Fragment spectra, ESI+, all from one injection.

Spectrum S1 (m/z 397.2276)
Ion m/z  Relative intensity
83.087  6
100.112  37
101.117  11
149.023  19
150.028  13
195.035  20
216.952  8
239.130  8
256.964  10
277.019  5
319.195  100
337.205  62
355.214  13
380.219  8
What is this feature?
By mass alone: 100.112 C6H14N+, 83.087 C6H11+. RT = 0.9 min

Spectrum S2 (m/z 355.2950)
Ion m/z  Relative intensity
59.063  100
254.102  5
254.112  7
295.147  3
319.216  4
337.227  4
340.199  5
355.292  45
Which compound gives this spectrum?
Ion formula probably C20H39N2O3+. This ion alone may not settle the call. RT = 0.9 min

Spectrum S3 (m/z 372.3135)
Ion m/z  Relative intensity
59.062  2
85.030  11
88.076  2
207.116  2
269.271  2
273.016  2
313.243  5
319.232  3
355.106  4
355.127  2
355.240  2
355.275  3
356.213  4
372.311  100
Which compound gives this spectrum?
By mass alone: 88.076 C4H10NO+. RT = 0.9 min

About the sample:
Organism or sample type: Homo sapiens
Sample: material: cultured liver cells; method: positive mode QTOF; strain: HepG2
Dataset: Metabolomics Workbench ST000665 - GNPS - Nonalcoholic fatty liver disease (NAFLD) Studies
